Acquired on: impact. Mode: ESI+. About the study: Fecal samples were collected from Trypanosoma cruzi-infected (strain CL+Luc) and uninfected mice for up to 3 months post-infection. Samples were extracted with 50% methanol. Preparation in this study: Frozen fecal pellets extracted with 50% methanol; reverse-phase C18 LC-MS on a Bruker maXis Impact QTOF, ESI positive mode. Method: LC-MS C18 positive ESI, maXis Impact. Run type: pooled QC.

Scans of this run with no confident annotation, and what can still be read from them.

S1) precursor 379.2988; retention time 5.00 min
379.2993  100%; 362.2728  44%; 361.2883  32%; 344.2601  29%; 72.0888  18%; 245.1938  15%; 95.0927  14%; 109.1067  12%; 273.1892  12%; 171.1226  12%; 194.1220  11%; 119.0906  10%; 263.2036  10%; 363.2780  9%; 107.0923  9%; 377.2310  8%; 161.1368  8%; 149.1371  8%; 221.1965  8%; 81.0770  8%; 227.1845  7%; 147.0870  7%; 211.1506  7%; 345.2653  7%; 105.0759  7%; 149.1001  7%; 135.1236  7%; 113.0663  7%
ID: Best ion formula, uncertain: C22H39N2O3+.

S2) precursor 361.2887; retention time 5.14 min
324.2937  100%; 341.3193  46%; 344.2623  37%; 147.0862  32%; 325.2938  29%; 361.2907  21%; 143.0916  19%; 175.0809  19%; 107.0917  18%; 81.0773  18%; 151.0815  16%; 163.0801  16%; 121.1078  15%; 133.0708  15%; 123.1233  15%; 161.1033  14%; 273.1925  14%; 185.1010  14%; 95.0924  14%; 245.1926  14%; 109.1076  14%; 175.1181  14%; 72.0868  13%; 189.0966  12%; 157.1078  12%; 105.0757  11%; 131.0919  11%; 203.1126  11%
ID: Best ion formula, uncertain: C22H37N2O2+. A better scan would help confirm this. Much of the strong signal is not assigned to this ion.

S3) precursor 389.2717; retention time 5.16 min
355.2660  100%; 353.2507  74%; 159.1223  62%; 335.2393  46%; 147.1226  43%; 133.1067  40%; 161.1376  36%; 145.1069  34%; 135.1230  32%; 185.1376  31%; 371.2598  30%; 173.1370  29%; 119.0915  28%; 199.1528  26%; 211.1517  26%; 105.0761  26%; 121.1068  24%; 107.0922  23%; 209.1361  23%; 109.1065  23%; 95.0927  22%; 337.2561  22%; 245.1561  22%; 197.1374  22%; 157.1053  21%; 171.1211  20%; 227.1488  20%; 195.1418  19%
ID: Ion formula C24H37O4+; adduct and structure open. A better scan would help confirm this. Much of the strong signal is not assigned to this ion.

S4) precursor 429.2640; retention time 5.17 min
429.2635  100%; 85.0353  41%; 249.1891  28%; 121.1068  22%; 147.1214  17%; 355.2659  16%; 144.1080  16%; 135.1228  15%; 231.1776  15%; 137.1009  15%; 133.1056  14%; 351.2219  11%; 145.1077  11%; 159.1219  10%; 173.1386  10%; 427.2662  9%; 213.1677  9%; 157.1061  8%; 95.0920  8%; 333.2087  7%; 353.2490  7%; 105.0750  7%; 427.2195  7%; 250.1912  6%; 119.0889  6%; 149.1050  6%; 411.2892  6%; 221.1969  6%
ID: Best ion formula, uncertain: C24H38NaO5+.

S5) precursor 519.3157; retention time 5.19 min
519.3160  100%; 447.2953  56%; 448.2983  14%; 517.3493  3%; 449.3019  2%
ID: C24H48NaO10+; most likely C24H48O10 as [M+Na]+. No structure assigned. Class: Carboxylic acids and derivatives. Confidence 0.85.
Structure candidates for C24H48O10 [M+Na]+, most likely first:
  CC(O)COC(C)COC(C)COC(C)COC(C)COC(C)COC(C)COCCC(=O)O, p=0.22
  CC(O)COC(C)COC(C)COC(C)COC(C)COC(C)COC(C)COC(C)C(=O)O (in silico), p=0.04
  CCCCCCCOCCOCCOCCOCCOCCOCCOCCOCCC(=O)O, p=0.03
  CC(CO)OCC(C)OCC(C)OCC(C)OCC(C)OCC(C)OCC(C)OCCC(=O)O (in silico), p=0.03
  none of these, p=0.68

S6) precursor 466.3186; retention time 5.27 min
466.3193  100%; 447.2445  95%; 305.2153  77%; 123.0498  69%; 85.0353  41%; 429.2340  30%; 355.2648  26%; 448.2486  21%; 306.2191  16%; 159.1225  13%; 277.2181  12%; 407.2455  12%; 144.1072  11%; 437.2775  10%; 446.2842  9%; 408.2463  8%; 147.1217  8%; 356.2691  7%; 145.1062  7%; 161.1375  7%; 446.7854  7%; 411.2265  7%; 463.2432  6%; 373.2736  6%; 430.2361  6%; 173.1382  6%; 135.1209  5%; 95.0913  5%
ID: C26H44NO6+; most likely C26H43NO6 as [M+H]+. No structure assigned. Much of the strong signal is not assigned to this ion.

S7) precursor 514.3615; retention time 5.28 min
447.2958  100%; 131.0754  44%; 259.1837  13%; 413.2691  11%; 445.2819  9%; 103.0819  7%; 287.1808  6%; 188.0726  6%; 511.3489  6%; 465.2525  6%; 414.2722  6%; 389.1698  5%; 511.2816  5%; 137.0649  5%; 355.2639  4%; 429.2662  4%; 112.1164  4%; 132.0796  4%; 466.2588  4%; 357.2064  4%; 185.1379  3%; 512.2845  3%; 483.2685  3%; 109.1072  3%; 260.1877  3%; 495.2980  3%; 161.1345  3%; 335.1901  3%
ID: C24H52NO10+; most likely C24H48O10 as [M+NH4]+. No structure assigned. A better scan would help confirm this. Confidence 0.70.
Peak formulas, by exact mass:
  m/z 188.0726 C11H10NO2+
  m/z 414.2722 C18H40NO9+
  m/z 447.2958 C23H43O8+ (CH9NO2 lost)
Structure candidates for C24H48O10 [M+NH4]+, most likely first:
  CC(O)COC(C)COC(C)COC(C)COC(C)COC(C)COC(C)COC(C)C(=O)O (in silico), p=0.12
  none of these, p=0.88

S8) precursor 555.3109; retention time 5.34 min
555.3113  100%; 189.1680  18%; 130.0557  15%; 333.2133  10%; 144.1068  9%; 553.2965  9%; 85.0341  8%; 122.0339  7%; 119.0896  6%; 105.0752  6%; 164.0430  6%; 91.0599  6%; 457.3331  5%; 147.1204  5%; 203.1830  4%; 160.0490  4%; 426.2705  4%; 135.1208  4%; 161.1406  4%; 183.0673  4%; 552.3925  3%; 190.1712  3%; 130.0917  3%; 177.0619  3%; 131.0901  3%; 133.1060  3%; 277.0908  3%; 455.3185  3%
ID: Mass differences fit H3PO4 to 457.3331, C5H7NO3 to 426.2705. Low-mass fragments fit 161.1406 C6H17N4O+.

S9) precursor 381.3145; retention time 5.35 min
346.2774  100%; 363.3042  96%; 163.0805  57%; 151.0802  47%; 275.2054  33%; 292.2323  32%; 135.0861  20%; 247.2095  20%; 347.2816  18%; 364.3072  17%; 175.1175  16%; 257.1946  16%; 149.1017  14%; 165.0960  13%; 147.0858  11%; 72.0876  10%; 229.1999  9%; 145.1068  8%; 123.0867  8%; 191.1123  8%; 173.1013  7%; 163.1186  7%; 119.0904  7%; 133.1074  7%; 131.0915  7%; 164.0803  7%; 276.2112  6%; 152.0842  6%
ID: Best ion formula, uncertain: C22H41N2O3+. A better scan would help confirm this.

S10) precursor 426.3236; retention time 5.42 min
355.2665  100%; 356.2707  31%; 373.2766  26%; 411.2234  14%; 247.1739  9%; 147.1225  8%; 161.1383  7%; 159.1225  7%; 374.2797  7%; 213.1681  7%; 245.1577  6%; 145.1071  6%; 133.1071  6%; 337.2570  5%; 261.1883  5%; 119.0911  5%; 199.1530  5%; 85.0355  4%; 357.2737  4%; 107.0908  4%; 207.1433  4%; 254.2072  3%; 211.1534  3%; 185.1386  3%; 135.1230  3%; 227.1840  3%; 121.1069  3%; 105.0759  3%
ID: [M+NH4]+ of C24H40O5; a weak lead is cholic acid, CC(CCC(=O)O)C1CCC2C3C(O)CC4CC(O)CCC4(C)C3CC(O)C12C or something close to it. Class: Steroids and steroid derivatives. A better scan would help confirm this. Confidence 0.70.
Peak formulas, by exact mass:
  m/z 337.2570 C24H33O+ (H11NO4 lost)
  m/z 355.2665 C24H35O2+ (H9NO3 lost)
  m/z 373.2766 C24H37O3+ (2 H2O + NH3 lost)
Structure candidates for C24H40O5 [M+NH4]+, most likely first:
  cholic acid, CC(CCC(=O)O)C1CCC2C3C(O)CC4CC(O)CCC4(C)C3CC(O)C12C, p=0.09
  1,3,12-Trihydroxycholan-24-oic acid, CC(CCC(=O)O)C1CCC2C3CCC4CC(O)CC(O)C4(C)C3CC(O)C12C, p=0.05
  CC(CCC(=O)O)C1CC(O)C2C3CCC4CC(O)CCC4(C)C3C(O)CC12C, p=0.03
  none of these, p=0.83

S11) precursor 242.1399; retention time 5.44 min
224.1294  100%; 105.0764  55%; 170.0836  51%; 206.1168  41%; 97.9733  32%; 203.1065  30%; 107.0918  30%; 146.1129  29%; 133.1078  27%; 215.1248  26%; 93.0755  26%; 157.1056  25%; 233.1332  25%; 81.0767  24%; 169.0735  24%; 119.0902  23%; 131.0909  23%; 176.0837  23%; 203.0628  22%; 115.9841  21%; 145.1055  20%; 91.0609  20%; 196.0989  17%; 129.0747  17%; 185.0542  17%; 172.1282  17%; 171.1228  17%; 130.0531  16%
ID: Best ion formula, uncertain: C12H20NO4+. A better scan would help confirm this. Much of the strong signal is not assigned to this ion.

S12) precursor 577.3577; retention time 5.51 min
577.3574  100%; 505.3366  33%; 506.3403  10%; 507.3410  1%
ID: C27H54NaO11+; most likely C27H54O11 as [M+Na]+. No structure assigned. Another ion of the same compound would help confirm this. Confidence 0.89.

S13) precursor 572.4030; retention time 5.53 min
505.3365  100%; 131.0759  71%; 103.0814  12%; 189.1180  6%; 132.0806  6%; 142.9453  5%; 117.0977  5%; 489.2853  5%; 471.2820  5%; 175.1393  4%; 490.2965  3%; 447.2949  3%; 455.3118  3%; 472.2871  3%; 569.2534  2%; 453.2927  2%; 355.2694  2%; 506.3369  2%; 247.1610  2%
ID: C27H58NO11+; most likely C27H54O11 as [M+NH4]+. No structure assigned. A better scan would help confirm this. Confidence 0.92.
Peak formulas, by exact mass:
  m/z 471.2820 C21H43O11+
  m/z 505.3365 C26H49O9+ (CH9NO2 lost)
Structure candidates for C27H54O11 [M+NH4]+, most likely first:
  CC(O)COC(C)COC(C)COC(C)COC(C)COC(C)COC(C)COC(C)COC(C)C(=O)O (in silico), p=0.19
  CC(O)COC(C)COC(C)COC(C)C(=O)OC(C)COC(C)COC(C)COC(C)COC(C)CO, p=0.06
  CC(O)COC(C)COC(C)COC(C)COC(C)COC(C)COC(C)COC(C)COCCC(=O)O, p=0.03
  none of these, p=0.72

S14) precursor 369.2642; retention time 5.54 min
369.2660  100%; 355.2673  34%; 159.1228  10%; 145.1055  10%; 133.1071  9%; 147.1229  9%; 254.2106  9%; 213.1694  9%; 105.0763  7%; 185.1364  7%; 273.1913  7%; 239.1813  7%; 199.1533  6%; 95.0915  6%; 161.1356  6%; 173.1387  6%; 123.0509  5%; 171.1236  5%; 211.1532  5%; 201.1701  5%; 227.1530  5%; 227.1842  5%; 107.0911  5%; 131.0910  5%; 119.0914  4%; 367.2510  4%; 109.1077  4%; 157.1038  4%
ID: Best ion formula, uncertain: C21H37O5+. Another ion of the same compound would help confirm this.

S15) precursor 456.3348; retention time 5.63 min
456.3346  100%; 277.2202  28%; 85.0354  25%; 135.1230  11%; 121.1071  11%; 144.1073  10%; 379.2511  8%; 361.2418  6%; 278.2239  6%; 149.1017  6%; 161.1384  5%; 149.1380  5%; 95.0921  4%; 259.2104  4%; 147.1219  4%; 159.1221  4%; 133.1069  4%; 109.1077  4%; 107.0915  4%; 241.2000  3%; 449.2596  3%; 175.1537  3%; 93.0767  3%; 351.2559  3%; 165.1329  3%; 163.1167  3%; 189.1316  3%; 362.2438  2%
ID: Best ion formula, uncertain: C25H46NO6+.

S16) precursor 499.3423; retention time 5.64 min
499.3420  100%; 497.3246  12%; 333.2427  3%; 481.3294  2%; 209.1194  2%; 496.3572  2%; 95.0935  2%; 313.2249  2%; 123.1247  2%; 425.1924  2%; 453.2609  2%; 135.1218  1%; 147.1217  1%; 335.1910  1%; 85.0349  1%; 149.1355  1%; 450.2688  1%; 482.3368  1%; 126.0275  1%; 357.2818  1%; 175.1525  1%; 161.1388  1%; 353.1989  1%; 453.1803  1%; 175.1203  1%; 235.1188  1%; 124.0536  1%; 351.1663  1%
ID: Best ion formula, uncertain: C29H48NaO5+. A better scan would help confirm this.

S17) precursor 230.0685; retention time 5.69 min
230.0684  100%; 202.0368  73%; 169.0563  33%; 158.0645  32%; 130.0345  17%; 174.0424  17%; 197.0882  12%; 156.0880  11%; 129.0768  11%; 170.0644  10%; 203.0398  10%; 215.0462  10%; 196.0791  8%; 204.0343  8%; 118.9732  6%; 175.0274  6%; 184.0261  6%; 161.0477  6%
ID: Mass differences fit C2H4 to 202.0368. Tentative formulas, best first: C10H16NOS2+ (66% of fragment height).

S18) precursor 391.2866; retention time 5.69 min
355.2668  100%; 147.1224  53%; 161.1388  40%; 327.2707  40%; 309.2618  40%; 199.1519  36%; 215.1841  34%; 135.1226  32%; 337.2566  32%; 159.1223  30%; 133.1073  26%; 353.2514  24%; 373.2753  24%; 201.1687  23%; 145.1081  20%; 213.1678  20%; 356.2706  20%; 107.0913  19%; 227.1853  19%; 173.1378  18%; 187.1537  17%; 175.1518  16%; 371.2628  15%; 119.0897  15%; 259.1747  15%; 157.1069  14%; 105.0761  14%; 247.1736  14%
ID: Ion formula C24H39O4+; adduct and structure open. A better scan would help confirm this. Much of the strong signal is not assigned to this ion.

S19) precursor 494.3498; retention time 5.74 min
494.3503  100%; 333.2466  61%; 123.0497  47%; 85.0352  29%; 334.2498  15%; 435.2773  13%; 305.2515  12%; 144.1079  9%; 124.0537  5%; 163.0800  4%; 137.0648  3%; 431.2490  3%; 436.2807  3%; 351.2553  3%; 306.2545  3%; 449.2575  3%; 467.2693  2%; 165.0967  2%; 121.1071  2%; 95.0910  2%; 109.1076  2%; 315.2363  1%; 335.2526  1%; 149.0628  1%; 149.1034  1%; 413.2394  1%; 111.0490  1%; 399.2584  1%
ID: Best ion formula, uncertain: C28H48NO6+. A better scan would help confirm this.
